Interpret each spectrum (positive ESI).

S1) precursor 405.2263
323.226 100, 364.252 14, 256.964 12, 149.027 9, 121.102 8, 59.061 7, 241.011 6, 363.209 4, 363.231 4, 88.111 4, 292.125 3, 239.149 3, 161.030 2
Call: Fragments with one fitting formula: 121.102 C9H13+, 59.061 C2H7N2+. Tentative formulas, best first: C24H29N4O2+ (score 0.10, explains 59%). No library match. Retention time: 3.1 min.

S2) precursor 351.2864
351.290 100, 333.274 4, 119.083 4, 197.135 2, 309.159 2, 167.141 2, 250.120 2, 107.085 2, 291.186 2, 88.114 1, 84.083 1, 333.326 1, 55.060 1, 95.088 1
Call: Tentative composition C22H39O3+. A better scan would help confirm this. Retention time: 2.7 min.

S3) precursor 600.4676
600.469 100 precursor, 415.252 24 C18H39O10+, 504.260 12, 133.085 5 C6H13O3+, 177.114 3, 540.922 3, 221.139 3 C10H21O5+, 455.191 2, 443.233 2, 334.133 2, 184.072 1, 309.192 1 C14H29O7+, 89.056 1, 415.297 1
Call: Tentatively Polidocanol, CCCCCCCCCCCCOCCOCCOCCOCCOCCOCCOCCOCCOCCO or a related isomer (C30H62O10, [M+NH4]+). Likely class: Organooxygen compounds. Estimated probability 0.64. Retention time: 2.7 min.
Ranked candidates for C30H62O10 [M+NH4]+: Polidocanol, CCCCCCCCCCCCOCCOCCOCCOCCOCCOCCOCCOCCOCCO (64%); CCCCCCOCCOCCOCCOCCOCCOCCOCCOCCOCCOCCCCCC (5%); CCCCCCCCCCCCC(O)COCCOCCOCCOCCOCCOCCOCCOCCO (3%); CCCCCCCCOCCOCCOCCOCCOCCOCCOCCOCCOCCOCCCC (3%); other (25%)

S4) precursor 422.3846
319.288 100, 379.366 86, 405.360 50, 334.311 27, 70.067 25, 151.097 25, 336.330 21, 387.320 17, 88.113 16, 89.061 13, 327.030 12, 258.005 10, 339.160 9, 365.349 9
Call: Precursor loses NH3 to 405.360. Fragments with one fitting formula: 89.061 C4H9O2+, 88.113 C5H14N+. No confident formula. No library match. Retention time: 2.8 min.

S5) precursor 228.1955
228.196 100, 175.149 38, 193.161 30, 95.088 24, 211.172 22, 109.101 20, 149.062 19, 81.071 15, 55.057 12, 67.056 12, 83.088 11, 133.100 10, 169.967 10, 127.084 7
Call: Composition C13H26NO2+; not identified further. A better scan would help confirm this. Retention time: 3.0 min.

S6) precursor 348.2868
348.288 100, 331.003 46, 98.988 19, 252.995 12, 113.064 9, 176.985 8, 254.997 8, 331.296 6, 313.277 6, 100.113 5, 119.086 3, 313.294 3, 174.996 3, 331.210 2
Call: Composition C20H39NNaO2+; not identified further. Another ion of the same compound would help confirm this. Retention time: 3.1 min.

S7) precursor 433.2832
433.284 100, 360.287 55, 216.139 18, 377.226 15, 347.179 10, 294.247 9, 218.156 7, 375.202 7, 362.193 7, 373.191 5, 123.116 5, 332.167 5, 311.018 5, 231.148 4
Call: Tentative composition C28H37N2O2+. Retention time: 2.7 min.

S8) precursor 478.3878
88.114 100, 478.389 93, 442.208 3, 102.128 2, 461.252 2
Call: Composition C29H52NO4+; not identified further. A better scan would help confirm this. Retention time: 3.1 min.

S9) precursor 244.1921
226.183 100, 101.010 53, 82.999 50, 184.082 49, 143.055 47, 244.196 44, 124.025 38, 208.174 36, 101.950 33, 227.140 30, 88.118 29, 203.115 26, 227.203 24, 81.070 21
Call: Precursor loses H2O to 226.183. Fragments with one fitting formula: 81.070 C6H9+. No confident formula. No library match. Retention time: 3.0 min.

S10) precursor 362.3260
327.290 100 C20H39O3+, 345.299 59 C20H41O4+, 253.253 20 C17H33O+, 362.328 15 precursor, 271.262 5, 283.265 4 C18H35O2+, 71.087 3, 95.087 3, 57.072 2, 235.245 2, 97.104 2
Call: Probably MG 17:0, C20H40O4, as [M+NH4]+. Estimated probability 0.83. Retention time: 3.1 min.

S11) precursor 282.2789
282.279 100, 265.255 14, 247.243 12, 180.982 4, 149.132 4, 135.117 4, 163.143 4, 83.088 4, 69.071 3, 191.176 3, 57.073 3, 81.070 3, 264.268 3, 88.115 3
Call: Composition C18H36NO+; not identified further. Retention time: 2.7 min.

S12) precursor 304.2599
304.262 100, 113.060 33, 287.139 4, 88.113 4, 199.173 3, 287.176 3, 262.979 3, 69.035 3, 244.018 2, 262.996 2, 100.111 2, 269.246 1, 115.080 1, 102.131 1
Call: Composition C18H35NNaO+; not identified further. Another ion of the same compound would help confirm this. Retention time: 2.7 min.

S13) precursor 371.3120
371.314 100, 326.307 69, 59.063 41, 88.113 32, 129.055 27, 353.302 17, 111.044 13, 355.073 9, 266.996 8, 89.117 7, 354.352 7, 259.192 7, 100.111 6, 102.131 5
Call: Tentative composition C22H43O4+. Another ion of the same compound would help confirm this. Retention time: 2.9 min.

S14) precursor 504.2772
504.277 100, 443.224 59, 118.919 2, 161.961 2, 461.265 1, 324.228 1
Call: Tentative formulas, best first: C28H42NO5S+ (score 0.16, explains 71%). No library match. Retention time: 2.9 min.

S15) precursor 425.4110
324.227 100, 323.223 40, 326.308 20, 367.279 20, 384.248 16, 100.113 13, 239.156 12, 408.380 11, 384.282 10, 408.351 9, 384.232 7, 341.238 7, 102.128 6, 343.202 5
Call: Fragments with one fitting formula: 102.128 C6H16N+, 100.113 C6H14N+. No confident formula. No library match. Retention time: 3.1 min.

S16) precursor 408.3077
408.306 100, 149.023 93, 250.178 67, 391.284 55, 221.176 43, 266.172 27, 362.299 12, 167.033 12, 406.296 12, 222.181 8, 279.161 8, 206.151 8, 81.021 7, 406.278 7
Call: Precursor loses NH3 to 391.284. Tentative formulas, best first: C22H43NNaO4+ (score 0.10, explains 76%). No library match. Retention time: 3.1 min.

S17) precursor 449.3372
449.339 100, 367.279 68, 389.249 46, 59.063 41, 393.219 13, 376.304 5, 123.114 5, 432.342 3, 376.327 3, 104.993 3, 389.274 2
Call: Tentative composition C26H45N2O4+. Another ion of the same compound would help confirm this. Retention time: 3.1 min.

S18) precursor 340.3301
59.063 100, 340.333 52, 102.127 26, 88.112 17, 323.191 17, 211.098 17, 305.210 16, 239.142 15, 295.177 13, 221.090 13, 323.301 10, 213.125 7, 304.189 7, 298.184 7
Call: Fragments with one fitting formula: 102.127 C6H16N+, 88.112 C5H14N+. No confident formula. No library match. Retention time: 2.7 min.

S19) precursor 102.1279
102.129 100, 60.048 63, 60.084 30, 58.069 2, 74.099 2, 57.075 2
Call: Tentative composition C6H16N+. Retention time: 2.7 min.

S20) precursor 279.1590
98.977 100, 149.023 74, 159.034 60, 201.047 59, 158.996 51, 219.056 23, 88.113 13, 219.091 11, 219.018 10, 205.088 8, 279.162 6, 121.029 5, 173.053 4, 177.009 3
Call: Likely calcium adduct ion: CaC10H27N2O4+. Estimated probability 0.73. Retention time: 2.8 min.

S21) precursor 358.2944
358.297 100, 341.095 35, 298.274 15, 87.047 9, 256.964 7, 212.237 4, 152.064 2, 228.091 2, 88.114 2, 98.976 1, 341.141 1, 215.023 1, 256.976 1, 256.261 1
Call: Tentative composition C20H40NO4+. Retention time: 2.8 min.

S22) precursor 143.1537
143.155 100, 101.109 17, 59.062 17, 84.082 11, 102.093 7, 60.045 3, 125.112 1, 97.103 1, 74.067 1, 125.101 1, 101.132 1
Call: Tentative composition C8H19N2+. A better scan would help confirm this. Retention time: 2.7 min.

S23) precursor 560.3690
560.368 100 precursor, 501.299 28 C24H47NaO7P+, 419.353 12, 519.238 4, 355.317 3, 519.259 3, 457.261 3, 104.109 2, 458.209 2, 500.273 1, 501.330 1, 434.950 1, 525.426 1, 464.999 1
Call: Ion C27H56NNaO7P+, likely [M+Na]+ of C27H56NO7P; structure open. A better scan would help confirm this. Estimated probability 0.89. Retention time: 2.9 min.

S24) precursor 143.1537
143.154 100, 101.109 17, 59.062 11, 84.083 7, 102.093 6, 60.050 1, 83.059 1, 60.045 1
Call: Tentative composition C8H19N2+. A better scan would help confirm this. Retention time: 3.1 min.

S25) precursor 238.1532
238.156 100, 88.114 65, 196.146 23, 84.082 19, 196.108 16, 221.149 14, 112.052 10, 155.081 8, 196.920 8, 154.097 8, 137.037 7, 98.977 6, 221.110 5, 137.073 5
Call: Precursor loses C3H6 to 196.108. Fragments with one fitting formula: 154.097 C7H12N3O+, 84.082 C5H10N+. No confident formula. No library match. Retention time: 2.8 min.

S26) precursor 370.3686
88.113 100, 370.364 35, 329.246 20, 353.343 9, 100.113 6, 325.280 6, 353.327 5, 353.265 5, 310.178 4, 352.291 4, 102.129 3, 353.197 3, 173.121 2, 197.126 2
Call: Tentative composition C23H48NO2+. A better scan would help confirm this. Retention time: 3.0 min.

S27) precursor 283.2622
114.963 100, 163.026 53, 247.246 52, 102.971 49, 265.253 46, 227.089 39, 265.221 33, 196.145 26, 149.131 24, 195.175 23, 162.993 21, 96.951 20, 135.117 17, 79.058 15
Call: Precursor loses H2O to 265.253. No confident formula. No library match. Retention time: 3.1 min.

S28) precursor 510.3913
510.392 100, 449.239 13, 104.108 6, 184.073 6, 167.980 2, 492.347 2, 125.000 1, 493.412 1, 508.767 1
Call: Composition C26H57NO6P+; not identified further. Retention time: 2.9 min.

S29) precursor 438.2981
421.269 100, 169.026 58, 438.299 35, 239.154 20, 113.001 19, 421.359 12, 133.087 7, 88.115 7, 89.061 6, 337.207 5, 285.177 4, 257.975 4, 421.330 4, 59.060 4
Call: Fragments with one fitting formula: 133.087 C6H13O3+, 89.061 C4H9O2+. No confident formula. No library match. Retention time: 3.1 min.

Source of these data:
Species: Mus musculus
Study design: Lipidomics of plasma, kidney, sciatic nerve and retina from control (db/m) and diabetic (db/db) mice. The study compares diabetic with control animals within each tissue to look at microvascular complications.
Material: sciatic nerve
Genotype: db/db
Enos background: +/+
Health: diabetic
Study: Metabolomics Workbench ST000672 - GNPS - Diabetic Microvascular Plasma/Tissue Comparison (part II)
